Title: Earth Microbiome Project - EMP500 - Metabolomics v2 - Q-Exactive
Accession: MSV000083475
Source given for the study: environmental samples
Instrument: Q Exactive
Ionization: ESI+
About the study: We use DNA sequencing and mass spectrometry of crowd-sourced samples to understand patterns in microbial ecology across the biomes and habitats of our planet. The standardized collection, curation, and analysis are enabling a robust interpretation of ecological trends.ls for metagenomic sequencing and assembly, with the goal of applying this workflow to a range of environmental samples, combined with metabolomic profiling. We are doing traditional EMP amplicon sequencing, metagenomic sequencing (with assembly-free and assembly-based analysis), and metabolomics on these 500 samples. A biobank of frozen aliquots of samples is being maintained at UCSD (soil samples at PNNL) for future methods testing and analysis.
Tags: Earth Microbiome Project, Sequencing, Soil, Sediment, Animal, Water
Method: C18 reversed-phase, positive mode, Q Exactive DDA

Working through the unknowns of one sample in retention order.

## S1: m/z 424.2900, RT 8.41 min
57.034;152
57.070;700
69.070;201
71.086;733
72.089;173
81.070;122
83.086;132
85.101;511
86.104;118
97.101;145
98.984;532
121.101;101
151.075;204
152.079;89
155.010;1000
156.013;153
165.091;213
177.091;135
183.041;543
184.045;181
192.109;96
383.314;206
Small ions: 97.101 C7H13+, 85.101 C6H13+, 83.086 C6H11+, 81.070 C6H9+, 71.086 C5H11+, 69.070 C5H9+, 57.070 C4H9+, 57.034 C3H5O+.

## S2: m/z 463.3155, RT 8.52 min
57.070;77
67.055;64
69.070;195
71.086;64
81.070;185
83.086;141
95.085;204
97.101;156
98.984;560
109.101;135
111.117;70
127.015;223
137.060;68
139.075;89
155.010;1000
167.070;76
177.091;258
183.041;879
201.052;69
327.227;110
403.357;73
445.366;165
Small ions: 137.060 C8H9O2+, 111.117 C8H15+, 109.101 C8H13+, 97.101 C7H13+, 95.085 C7H11+, 83.086 C6H11+, 81.070 C6H9+, 71.086 C5H11+, 69.070 C5H9+, 67.055 C5H7+, 57.070 C4H9+.

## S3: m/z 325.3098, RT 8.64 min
57.070;687 = C4H9+
67.055;328 = C5H7+
69.070;852 = C5H9+
71.086;515 = C5H11+
81.070;933 = C6H9+
83.086;962 = C6H11+
85.101;413 = C6H13+
93.070;348 = C7H9+
95.085;1000 = C7H11+
97.065;286 = C6H9O+
97.101;860 = C7H13+
107.085;426 = C8H11+
109.101;644 = C8H13+
111.080;292 = C7H11O+
111.117;462 = C8H15+
121.101;746
123.117;368 = C9H15+
135.117;811 = C10H15+
149.132;716 = C11H17+
163.148;374 = C12H19+
261.257;936 = C19H33+
279.268;722 = C19H35O+
Probably FA 21:1, C21H40O2, as [M+H]+.

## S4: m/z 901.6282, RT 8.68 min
57.070;83 = C4H9+
69.070;81 = C5H9+
81.070;51 = C6H9+
83.086;118 = C6H11+
85.101;63 = C6H13+
95.085;53 = C7H11+
97.101;101 = C7H13+
98.984;385 = H4O4P+
111.117;51 = C8H15+
127.015;60 = C2H8O4P+
155.010;879 = C3H8O5P+
183.042;1000 = C5H12O5P+
786.300;60
Tentatively the lipid LPA O-20:1 (C23H47O6P, [2M+H]+). Another ion of the same compound would help confirm this.

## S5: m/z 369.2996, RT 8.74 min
67.055;181 = C5H7+
79.054;138 = C6H7+
81.070;312 = C6H9+
83.086;114 = C6H11+
93.070;292 = C7H9+
95.085;219 = C7H11+
97.101;85 = C7H13+
107.085;237 = C8H11+
109.101;124 = C8H13+
121.101;634
133.101;152 = C10H13+
135.117;519 = C10H15+
147.117;113 = C11H15+
149.132;172 = C11H17+
151.111;93 = C10H15O+
159.117;108 = C12H15+
161.132;115 = C12H17+
165.128;93 = C11H17O+
241.196;88
259.205;120
277.216;1000
323.257;160 = C20H35O3+
C22H41O4+; most likely C22H40O4 as [M+H]+. No structure assigned.
Candidates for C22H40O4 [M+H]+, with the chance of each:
  diethyl (Z)-octadec-9-enedioate, CCOC(=O)CCCCCCCC=CCCCCCCCC(=O)OCC (0.18)
  other (0.82)

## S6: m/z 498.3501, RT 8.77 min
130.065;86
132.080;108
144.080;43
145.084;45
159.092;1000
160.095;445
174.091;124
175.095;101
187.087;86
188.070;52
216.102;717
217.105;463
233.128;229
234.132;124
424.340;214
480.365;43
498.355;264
Small ions: 159.092 C10H11N2+, 132.080 C9H10N+, 130.065 C9H8N+. Commonly read as 159.092 (tryptophan immonium), though other structures fit.

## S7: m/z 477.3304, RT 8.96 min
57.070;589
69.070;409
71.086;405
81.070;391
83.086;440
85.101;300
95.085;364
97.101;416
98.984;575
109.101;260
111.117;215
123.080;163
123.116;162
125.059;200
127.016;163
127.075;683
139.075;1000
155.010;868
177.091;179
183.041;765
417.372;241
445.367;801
Small ions: 139.075 C8H11O2+, 127.075 C7H11O2+, 125.059 C7H9O2+, 123.116 C9H15+, 123.080 C8H11O+, 111.117 C8H15+, 109.101 C8H13+, 97.101 C7H13+, 95.085 C7H11+, 85.101 C6H13+, 83.086 C6H11+, 81.070 C6H9+, 71.086 C5H11+, 69.070 C5H9+, 57.070 C4H9+.

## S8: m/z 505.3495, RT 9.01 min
57.070;75 = C4H9+
71.086;79 = C5H11+
73.029;50 = C3H5O2+
73.065;74 = C4H9O+
80.055;46
85.101;63 = C6H13+
89.060;378
102.067;47
133.086;163
167.031;1000 = C6H8NaO4+
177.111;79
361.308;75 = C22H42NaO2+
Ion formula probably C28H50NaO6+. Another ion of the same compound would help confirm this.
